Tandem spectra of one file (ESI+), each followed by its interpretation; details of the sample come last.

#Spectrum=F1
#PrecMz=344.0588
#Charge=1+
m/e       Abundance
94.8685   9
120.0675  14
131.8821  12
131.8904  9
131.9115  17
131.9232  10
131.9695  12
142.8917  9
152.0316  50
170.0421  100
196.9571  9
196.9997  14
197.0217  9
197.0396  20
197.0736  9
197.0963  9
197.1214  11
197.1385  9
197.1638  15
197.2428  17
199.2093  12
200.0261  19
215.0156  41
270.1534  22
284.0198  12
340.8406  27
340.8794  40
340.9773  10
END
Best ion formula, uncertain: C11H15NNaO10+. Some main peaks are unassigned, so the spectrum may be mixed. Retention time: 68 s.

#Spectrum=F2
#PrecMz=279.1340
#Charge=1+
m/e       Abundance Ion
70.8994   8
70.9037   9
70.9115   10
70.9156   11
70.9211   17
70.9304   16
70.9352   13
70.9503   13
70.9578   9
70.9656   8
70.9716   8
70.9889   13
71.0063   10
71.0237   8         C2H3N2O+
94.8723   8
116.0702  90        C5H10NO2+
120.0719  10
120.0803  17        C8H10N+
131.8691  9
132.0651  100       C5H10NO3+
136.0754  49        C8H10NO+
147.0436  9         C9H7O2+
196.9668  8
197.0541  8
197.1467  9
200.0291  10
262.1070  95        C14H16NO4+
270.1612  11
END
[M+H]+ of C14H18N2O4; a weak lead is tyrosyl-proline, NC(Cc1ccc(O)cc1)C(=O)N1CCCC1C(=O)O or something close to it. Class: Carboxylic acids and derivatives. Estimated probability 0.57. Retention time: 170 s.
Possible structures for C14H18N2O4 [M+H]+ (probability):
  tyrosyl-proline, NC(Cc1ccc(O)cc1)C(=O)N1CCCC1C(=O)O, p=0.19
  not listed, p=0.81

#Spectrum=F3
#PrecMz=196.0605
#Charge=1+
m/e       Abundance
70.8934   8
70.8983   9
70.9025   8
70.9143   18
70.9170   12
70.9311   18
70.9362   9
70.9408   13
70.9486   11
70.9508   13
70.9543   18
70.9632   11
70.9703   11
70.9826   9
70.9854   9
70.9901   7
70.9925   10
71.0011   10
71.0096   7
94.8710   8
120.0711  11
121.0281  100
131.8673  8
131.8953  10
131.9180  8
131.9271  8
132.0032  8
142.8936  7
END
Ion formula C9H10NO4+; adduct and structure open. Some main peaks are unassigned, so the spectrum may be mixed. Retention time: 195 s.

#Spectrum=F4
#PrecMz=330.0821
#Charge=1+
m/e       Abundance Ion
94.8670   5
120.0661  5         C4H10NO3+
131.8691  6
131.8865  3
131.9050  4
131.9116  5
131.9626  3
132.0060  3
136.0390  77        C7H6NO2+
138.8501  3
142.8877  3
154.0496  100       C7H8NO3+
172.8952  3
196.9448  3
196.9692  5
196.9828  5
197.0384  5
197.0540  6
197.1065  4
197.1417  7
197.1815  3
197.2212  4
200.0263  7
270.1472  8
294.0607  12        C13H12NO7+
312.0705  13        C13H14NO8+
325.6912  3
325.7470  3
END
Ion formula C13H16NO9+; adduct and structure open. A better scan would help confirm this. Estimated probability 0.91. Retention time: 216 s.

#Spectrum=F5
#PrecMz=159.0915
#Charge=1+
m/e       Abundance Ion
70.8765   3
70.8801   3
70.8833   3
70.8888   4
70.8942   3
70.9013   1
70.9056   3
70.9119   2
70.9191   4
70.9358   2
70.9434   2
70.9486   2
70.9610   2
70.9660   2
70.9783   1
70.9834   2
94.8776   1
120.0816  2
130.0648  12        C9H8N+
131.8304  2
131.8460  2
131.8533  2
131.9034  1
131.9481  2
132.0805  100       C9H10N+
138.8489  1
142.0648  16        C10H8N+
142.9041  2
END
C10H11N2+; most likely C10H10N2 as [M+H]+. No structure assigned. A better scan would help confirm this. Estimated probability 0.76. Retention time: 227 s.
Possible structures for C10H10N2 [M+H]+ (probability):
  1,2,3,4-tetrahydropyrrolo[2,3-b]indole, c1ccc2c3c([nH]c2c1)NCC3, p=0.13
  not listed, p=0.87

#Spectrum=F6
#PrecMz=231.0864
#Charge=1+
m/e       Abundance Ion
70.8874   7
70.8981   15
70.9042   12
70.9092   6
70.9147   11
70.9192   13
70.9255   11
70.9386   9
70.9555   7
70.9623   6
70.9715   6
70.9799   8
85.0281   25        C4H5O2+
94.8657   7
101.0230  33        C4H5O3+
120.0647  8
129.0543  100       C6H9O3+
130.0501  6
131.8639  8
147.0649  49        C6H11O4+
185.0450  6
196.9071  6
196.9517  6
196.9750  8
196.9905  6
199.2082  6
200.0292  8
214.1062  9
END
C10H15O6+; most likely C10H14O6 as [M+H]+. No structure assigned. A better scan would help confirm this. Estimated probability 0.78. Retention time: 229 s.
Possible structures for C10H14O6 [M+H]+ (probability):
  2-(3-oxobutanoyloxy)ethyl 3-oxobutanoate, CC(=O)CC(=O)OCCOC(=O)CC(C)=O, p=0.27
  1-(3-oxobutanoyloxy)ethyl 3-oxobutanoate, CC(=O)CC(=O)OC(C)OC(=O)CC(C)=O, p=0.05
  2-[2-(3-oxobutanoyloxy)ethoxymethyl]prop-2-enoic acid, C=C(COCCOC(=O)CC(C)=O)C(=O)O, p=0.03
  not listed, p=0.65

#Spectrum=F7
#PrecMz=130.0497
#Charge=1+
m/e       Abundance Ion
70.9299   3
70.9340   3
70.9431   3
70.9469   7
70.9518   4
70.9640   11
70.9732   9
70.9764   6
70.9842   3
70.9911   7
70.9997   6
71.0110   6
71.0181   6
71.0278   6
71.0315   3
71.0362   4
71.0437   5
71.0602   4
71.0738   3
71.0774   4
71.0948   3
84.0440   100       C4H6NO+
84.0804   3
120.0662  3
120.0813  3
END
C5H8NO3+; most likely C5H7NO3 as [M+H]+. No structure assigned. Class: Carboxylic acids and derivatives. Estimated probability 0.75. Retention time: 362 s.
Possible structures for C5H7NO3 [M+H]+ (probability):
  Pyroglutamic acid, O=C1CCC(C(=O)O)N1, p=0.07
  4-hydroxy-2,3-dihydro-1H-pyrrole-2-carboxylic acid, O=C(O)C1CC(O)=CN1, p=0.07
  3,4-dihydro-2H-1,4-oxazine-3-carboxylic acid, O=C(O)C1COC=CN1, p=0.07
  not listed, p=0.79

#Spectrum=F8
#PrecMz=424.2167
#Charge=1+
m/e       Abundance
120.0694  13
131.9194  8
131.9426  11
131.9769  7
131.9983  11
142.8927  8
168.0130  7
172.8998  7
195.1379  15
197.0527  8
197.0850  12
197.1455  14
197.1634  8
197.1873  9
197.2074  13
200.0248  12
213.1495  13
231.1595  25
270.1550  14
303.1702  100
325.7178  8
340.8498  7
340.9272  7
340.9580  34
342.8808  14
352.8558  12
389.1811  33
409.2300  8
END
Best ion formula, uncertain: C18H34NO10+. A better scan would help confirm this. Retention time: 374 s.

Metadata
Organism or sample type: Homo sapiens
Acquired on: LTQ Orbitrap
Treatment: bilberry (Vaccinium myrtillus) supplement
Material: urine
Time: 48 h
Method: positive ionization, DDA, LTQ Orbitrap
Title: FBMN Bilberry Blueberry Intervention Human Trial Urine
